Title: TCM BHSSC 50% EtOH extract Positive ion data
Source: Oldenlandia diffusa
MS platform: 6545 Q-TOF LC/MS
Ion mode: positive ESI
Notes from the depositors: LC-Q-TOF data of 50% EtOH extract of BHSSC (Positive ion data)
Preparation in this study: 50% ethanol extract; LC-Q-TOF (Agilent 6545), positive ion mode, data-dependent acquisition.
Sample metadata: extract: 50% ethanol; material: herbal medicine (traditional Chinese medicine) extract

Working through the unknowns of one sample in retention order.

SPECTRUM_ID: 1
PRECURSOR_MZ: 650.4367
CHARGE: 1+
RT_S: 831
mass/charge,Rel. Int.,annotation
184.072,1.00,C5H15NO4P+
124.999,0.14,C2H6O4P+
107.085,0.12,C8H11+
125.097,0.10,C8H13O+
123.083,0.05,
548.268,0.04,
148.075,0.04,C9H10NO+
121.100,0.04,
111.080,0.04,C7H11O+
197.157,0.04,
Tentatively the lipid PC 25:1;O (C33H64NO9P, [M+H]+).

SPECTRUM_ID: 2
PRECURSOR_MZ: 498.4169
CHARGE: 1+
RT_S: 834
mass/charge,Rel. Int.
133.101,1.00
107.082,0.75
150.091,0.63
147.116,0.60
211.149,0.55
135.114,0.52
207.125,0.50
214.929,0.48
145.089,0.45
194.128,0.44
Unknown.

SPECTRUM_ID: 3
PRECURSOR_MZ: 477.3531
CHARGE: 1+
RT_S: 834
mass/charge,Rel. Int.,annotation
109.101,1.00,C8H13+
147.116,0.83,C11H15+
133.101,0.77,
107.085,0.71,C8H11+
105.069,0.69,C8H9+
119.084,0.66,C9H11+
145.099,0.64,
123.118,0.60,
135.114,0.56,
111.078,0.41,
Ion formula probably C29H49O5+. Another ion of the same compound would help confirm this.

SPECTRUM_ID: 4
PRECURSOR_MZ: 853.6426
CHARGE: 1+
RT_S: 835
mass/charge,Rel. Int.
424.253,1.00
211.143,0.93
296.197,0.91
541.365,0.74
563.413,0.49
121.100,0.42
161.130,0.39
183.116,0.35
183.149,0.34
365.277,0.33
Not annotated.

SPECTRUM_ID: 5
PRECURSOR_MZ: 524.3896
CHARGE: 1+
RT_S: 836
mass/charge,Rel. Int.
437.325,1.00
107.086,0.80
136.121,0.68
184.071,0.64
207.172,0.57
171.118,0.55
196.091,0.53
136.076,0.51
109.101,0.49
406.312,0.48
By mass alone: 109.101 C8H13+, 107.086 C8H11+.

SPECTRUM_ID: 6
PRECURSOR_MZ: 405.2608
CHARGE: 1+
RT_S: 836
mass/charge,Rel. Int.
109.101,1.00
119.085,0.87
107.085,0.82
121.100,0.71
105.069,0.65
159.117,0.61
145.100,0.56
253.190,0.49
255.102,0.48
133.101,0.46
Ranked ion formulas (unconfirmed): C22H38NaO5+ (score 0.13, explains 95%). By mass alone: 159.117 C12H15+, 119.085 C9H11+, 109.101 C8H13+, 107.085 C8H11+, 105.069 C8H9+.

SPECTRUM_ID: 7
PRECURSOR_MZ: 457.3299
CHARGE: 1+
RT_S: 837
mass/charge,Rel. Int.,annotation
107.085,1.00,C8H11+
105.069,0.48,C8H9+
133.101,0.39,
121.100,0.33,
197.116,0.33,C11H17O3+
135.115,0.33,
119.085,0.30,C9H11+
173.131,0.26,
161.097,0.25,
147.116,0.22,C11H15+
Ion formula probably C27H46NaO4+. Another ion of the same compound would help confirm this.

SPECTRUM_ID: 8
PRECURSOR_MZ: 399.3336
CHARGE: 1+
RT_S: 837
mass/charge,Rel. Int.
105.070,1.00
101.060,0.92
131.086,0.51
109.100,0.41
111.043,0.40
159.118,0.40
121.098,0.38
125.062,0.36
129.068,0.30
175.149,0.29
By mass alone: 131.086 C10H11+, 105.070 C8H9+.

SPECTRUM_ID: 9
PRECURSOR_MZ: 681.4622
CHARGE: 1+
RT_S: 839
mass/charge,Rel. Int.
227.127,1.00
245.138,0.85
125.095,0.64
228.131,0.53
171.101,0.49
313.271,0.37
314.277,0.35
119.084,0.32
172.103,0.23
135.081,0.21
By mass alone: 135.081 C9H11O+.

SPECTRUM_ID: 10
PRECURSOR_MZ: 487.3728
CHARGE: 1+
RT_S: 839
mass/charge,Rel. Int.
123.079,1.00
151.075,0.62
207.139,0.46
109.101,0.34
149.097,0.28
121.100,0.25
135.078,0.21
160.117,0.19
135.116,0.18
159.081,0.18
By mass alone: 135.116 C10H15+, 109.101 C8H13+.

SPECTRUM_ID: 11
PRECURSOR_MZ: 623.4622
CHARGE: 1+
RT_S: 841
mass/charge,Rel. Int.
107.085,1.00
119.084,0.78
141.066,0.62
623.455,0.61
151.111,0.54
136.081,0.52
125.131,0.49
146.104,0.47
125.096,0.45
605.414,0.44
By mass alone: 125.131 C9H17+.

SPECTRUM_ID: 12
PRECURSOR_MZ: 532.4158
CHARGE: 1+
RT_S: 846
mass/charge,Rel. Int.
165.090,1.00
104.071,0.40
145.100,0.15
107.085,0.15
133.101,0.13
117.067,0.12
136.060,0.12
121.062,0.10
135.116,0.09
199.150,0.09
By mass alone: 135.116 C10H15+, 104.071 C4H10NO2+.

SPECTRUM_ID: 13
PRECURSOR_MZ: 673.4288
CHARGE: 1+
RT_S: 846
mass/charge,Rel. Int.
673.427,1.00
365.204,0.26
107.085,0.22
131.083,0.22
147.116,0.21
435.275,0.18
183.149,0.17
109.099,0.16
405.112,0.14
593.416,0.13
By mass alone: 147.116 C11H15+, 107.085 C8H11+.

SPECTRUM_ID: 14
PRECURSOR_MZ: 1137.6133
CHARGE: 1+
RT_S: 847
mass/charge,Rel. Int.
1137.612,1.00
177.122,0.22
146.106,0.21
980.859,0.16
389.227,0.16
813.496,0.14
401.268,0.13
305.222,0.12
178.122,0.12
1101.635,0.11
Losses from the precursor: HCl to 1101.635.

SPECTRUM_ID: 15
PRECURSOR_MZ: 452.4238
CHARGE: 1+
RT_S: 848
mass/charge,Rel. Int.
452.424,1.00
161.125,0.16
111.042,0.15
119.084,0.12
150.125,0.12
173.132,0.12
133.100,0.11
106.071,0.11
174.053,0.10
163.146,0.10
By mass alone: 173.132 C13H17+.

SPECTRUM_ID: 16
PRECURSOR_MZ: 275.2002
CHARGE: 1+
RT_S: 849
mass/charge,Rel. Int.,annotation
105.070,1.00,C8H9+
119.085,0.78,C9H11+
117.068,0.31,
157.100,0.27,C12H13+
121.065,0.27,C8H9O+
134.107,0.21,
202.076,0.16,
145.064,0.15,C10H9O+
105.034,0.15,C7H5O+
130.079,0.07,
Ion formula probably C18H27O2+.

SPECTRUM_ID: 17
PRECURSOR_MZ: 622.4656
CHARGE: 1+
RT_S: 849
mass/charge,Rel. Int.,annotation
147.116,1.00,C11H15+
125.095,0.91,C8H13O+
121.099,0.65,
119.084,0.58,C9H11+
112.086,0.48,
161.130,0.47,
133.100,0.44,
165.125,0.44,C11H17O+
480.378,0.42,
143.083,0.41,
Ion formula probably C36H64NO7+.

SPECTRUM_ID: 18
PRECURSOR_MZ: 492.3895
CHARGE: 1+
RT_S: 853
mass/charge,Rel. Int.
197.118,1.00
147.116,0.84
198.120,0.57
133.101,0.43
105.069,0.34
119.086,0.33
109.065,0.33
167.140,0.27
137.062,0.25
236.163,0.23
By mass alone: 147.116 C11H15+, 119.086 C9H11+, 109.065 C7H9O+, 105.069 C8H9+.

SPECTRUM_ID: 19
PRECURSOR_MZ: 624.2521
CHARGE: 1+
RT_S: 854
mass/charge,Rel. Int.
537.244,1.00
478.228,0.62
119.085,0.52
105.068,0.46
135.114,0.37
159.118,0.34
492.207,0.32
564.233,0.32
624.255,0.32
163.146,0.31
Losses from the precursor: C2H4O2 to 564.233, C5H8O4 to 492.207.

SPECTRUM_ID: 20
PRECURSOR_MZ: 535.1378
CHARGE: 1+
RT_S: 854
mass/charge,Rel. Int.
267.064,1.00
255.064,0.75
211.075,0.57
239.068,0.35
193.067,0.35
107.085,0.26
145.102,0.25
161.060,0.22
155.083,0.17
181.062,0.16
By mass alone: 145.102 C11H13+.

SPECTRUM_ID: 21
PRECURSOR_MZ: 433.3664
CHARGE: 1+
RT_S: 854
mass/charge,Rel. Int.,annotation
121.100,1.00,
119.084,0.65,C9H11+
117.069,0.56,C9H9+
133.100,0.53,
109.101,0.53,C8H13+
105.070,0.43,C8H9+
106.072,0.33,
121.065,0.31,C8H9O+
129.071,0.26,
105.032,0.25,C7H5O+
Ion formula probably C28H49O3+.
Candidates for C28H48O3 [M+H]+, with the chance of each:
  CC(CCC(C)(O)CCO)C1CCC2C3CC=C4CC(C)(O)CCC4(C)C3CCC12C 0.15
  none of these 0.85

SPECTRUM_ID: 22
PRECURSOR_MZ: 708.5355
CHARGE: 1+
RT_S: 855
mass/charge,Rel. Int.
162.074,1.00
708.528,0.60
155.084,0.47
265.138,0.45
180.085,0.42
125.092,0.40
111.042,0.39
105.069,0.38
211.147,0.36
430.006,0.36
By mass alone: 105.069 C8H9+.

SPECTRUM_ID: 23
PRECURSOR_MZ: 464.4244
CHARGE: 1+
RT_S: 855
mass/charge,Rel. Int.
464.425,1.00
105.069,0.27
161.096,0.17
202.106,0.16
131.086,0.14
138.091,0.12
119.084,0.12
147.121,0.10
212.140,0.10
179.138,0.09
By mass alone: 131.086 C10H11+.

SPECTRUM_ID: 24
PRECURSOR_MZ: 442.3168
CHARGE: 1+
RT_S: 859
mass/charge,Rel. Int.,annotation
137.059,1.00,C8H9O2+
111.044,0.49,C6H7O2+
135.116,0.34,C10H15+
125.060,0.26,C7H9O2+
107.085,0.24,C8H11+
145.101,0.22,C11H13+
109.065,0.19,C7H9O+
147.116,0.16,C11H15+
181.120,0.15,
109.102,0.15,C8H13+
Ion formula probably C24H44NO6+.
Candidates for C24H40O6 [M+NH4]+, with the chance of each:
  GEX1Q5, CC(=CC=CC(C)CC1(C)OC1C(C)C(O)C(C)O)C1OC(CC(=O)O)CCC1C 0.10
  none of these 0.90

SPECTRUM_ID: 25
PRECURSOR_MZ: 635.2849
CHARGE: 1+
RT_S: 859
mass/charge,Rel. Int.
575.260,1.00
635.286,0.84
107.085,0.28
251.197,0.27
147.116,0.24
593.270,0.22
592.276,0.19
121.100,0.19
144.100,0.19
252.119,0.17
Losses from the precursor: C2H2O to 593.270, HNCO to 592.276, C2H4O2 to 575.260. By mass alone: 147.116 C11H15+.

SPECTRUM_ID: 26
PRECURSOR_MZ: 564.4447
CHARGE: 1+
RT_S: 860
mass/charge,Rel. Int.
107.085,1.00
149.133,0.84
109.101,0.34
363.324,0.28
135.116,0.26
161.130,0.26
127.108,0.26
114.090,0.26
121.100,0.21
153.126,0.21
By mass alone: 149.133 C11H17+, 109.101 C8H13+, 107.085 C8H11+.

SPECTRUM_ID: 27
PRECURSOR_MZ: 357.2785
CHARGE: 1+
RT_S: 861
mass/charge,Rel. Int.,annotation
105.069,1.00,C8H9+
109.101,0.49,C8H13+
107.085,0.43,C8H11+
133.101,0.41,
117.068,0.23,
111.080,0.21,C7H11O+
107.047,0.21,
165.126,0.20,C11H17O+
135.115,0.20,
120.093,0.19,
Ion formula probably C24H37O2+.
Candidates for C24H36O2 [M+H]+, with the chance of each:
  CC(C)=CCCC(C)=CCCC(C)=CCC(C)=CCCC1=CC(=O)OC1 0.06
  CC(=O)C1CCC2(C)C3CC=C4C(C)(C)C(O)=CCC4(C)C3CCC12C 0.04
  CC(C)=CCCC(=O)C1(CC=C(C)C)CC(CC=C(C)C)C(C)=CC1=O 0.03
  none of these 0.87

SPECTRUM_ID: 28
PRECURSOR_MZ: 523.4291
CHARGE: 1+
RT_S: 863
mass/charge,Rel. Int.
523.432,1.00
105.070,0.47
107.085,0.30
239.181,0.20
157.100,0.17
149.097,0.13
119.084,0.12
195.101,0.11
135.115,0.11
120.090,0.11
By mass alone: 157.100 C12H13+, 105.070 C8H9+.

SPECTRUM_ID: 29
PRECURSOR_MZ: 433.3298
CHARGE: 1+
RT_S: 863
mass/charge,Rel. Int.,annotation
109.101,1.00,C8H13+
153.055,0.99,C8H9O3+
121.100,0.95,
107.085,0.90,C8H11+
191.104,0.62,
137.059,0.61,C8H9O2+
129.068,0.60,C10H9+
105.070,0.56,C8H9+
113.098,0.44,
133.100,0.40,
Ion formula probably C27H45O4+.
Candidates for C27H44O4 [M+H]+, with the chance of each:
  Calcitetrol, C=C1C(=CC=C2CCCC3(C)C2CCC3C(C)CCC(O)C(C)(C)O)CC(O)CC1O 0.39
  none of these 0.61

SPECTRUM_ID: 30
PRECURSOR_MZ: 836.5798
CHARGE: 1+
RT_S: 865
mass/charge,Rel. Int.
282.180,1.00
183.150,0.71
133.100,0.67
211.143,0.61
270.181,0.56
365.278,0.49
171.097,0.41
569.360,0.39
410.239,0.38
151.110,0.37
Not annotated.

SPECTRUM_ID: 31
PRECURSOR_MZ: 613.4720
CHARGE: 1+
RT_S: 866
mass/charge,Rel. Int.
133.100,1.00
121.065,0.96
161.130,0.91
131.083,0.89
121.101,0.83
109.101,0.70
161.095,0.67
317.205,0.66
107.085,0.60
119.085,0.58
By mass alone: 109.101 C8H13+.

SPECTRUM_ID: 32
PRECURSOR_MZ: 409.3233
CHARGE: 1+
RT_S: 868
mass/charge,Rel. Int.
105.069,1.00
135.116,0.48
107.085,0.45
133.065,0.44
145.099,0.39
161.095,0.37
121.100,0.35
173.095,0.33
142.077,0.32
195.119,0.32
By mass alone: 105.069 C8H9+.

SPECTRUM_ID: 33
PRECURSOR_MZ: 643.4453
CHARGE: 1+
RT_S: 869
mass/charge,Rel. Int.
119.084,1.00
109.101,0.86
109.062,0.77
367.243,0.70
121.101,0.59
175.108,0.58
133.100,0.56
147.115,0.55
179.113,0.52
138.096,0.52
By mass alone: 109.101 C8H13+.

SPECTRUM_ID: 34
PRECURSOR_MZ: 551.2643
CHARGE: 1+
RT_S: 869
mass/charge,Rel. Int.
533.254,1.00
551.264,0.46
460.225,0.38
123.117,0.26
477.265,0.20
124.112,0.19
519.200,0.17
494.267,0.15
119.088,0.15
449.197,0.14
Losses from the precursor: H2O to 533.254, C2H2O3 to 477.265. By mass alone: 124.112 C8H14N+, 123.117 C9H15+.
